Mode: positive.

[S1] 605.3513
{165.1025 (70) C9H13N2O+, 183.1130 (73) C9H15N2O2+, 187.1079 (252) C8H15N2O3+, 201.1235 (999), 202.1271 (62), 219.1343 (94) C9H19N2O4+, 283.1292 (336) C13H19N2O5+, 301.1398 (927) C13H21N2O6+, 302.1434 (71), 305.2186 (755) C13H29N4O4+, 319.2345 (83) C14H31N4O4+, 387.2246 (81) C17H31N4O6+, 401.2400 (336), 419.2505 (95) C18H35N4O7+, 501.2564 (71) C22H37N4O9+, 505.3350 (873) C22H45N6O7+, 506.3380 (137), 605.3503 (416) C26H49N6O10+ (precursor)}
Interpretation: Tentatively NCCCCN(O)C(=O)CCC(=O)NCCCCCN(O)C(=O)CCC(=O)NCCCCCN(O)C(=O)CCC(=O)O or a related isomer (C26H48N6O10, [M+H]+). Class: Fatty Acyls. Confidence 0.52. Retention time: 134 s.
Chance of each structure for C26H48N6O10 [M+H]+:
NCCCCN(O)C(=O)CCC(=O)NCCCCCN(O)C(=O)CCC(=O)NCCCCCN(O)C(=O)CCC(=O)O (0.28)
NCCCCCN(O)C(=O)CCC(=O)NCCCCCN(O)C(=O)CCC(=O)NCCCCN(O)C(=O)CCC(=O)O (0.24)
NCCCCCN(O)C(=O)CCC(=O)NCCCCN(O)C(=O)CCC(=O)NCCCCCN(O)C(=O)CCC(=O)O (0.06)
not listed (0.42)

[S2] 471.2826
{127.0857 (99), 129.1013 (88), 155.0806 (241), 175.1192 (502) C6H15N4O2+, 183.1495 (491) C10H19N2O+, 211.1444 (667) C11H19N2O2+, 225.1964 (222) C13H25N2O+, 226.1552 (96) C11H20N3O2+, 227.1757 (69) C12H23N2O2+, 253.1916 (96) C14H25N2O2+, 254.1503 (291) C12H20N3O3+, 261.1448 (201) C11H21N2O5+, 324.2288 (74) C17H30N3O3+, 325.2235 (169) C16H29N4O3+, 358.1978 (403) C16H28N3O6+, 427.3034 (999), 428.3067 (161), 471.2829 (246) C22H39N4O7+ (precursor)}
Interpretation: Ion C22H39N4O7+, likely [M+H]+ of C22H38N4O7; structure open. This scan alone may not settle the call. Confidence 0.76. Retention time: 135 s.

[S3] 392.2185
{120.0809 (162) C8H10N+, 134.0449 (33), 136.0760 (38), 149.0237 (32), 165.0549 (44) C9H9O3+, 166.0865 (152) C9H12NO2+, 181.0973 (82) C9H13N2O2+, 182.0815 (64) C9H12NO3+, 183.1130 (29), 183.1494 (171) C10H19N2O+, 209.0924 (88) C10H13N2O3+, 211.1443 (121) C11H19N2O2+, 231.1132 (50) C13H15N2O2+, 245.1137 (113) C10H17N2O5+, 263.1392 (29), 279.1343 (999) C14H19N2O4+, 280.1379 (107), 392.2181 (66) C20H30N3O5+ (precursor)}
Interpretation: Tentatively Ile-Pro-Tyr, CCC(C)C(N)C(=O)N1CCCC1C(=O)NC(Cc1ccc(O)cc1)C(=O)O or a related isomer (C20H29N3O5, [M+H]+). Class: Carboxylic acids and derivatives. Confidence 0.52. Retention time: 133 s.
Chance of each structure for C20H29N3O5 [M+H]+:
Ile-Pro-Tyr, CCC(C)C(N)C(=O)N1CCCC1C(=O)NC(Cc1ccc(O)cc1)C(=O)O (0.16)
Leu-Pro-Tyr, CC(C)CC(N)C(=O)N1CCCC1C(=O)NC(Cc1ccc(O)cc1)C(=O)O (0.11)
not listed (0.73)

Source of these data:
Organism: Streptomyces sp. CF124
Instrument: Q Exactive
Preparation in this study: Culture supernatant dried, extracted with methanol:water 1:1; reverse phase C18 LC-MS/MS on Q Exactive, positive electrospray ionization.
Material: culture supernatant
Extract: methanol-water (1:1)
Method: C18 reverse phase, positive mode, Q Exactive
Strain: Streptomyces sp. CF124
Medium: R2A
Title: Populus trees 153 microbial isolates
Repository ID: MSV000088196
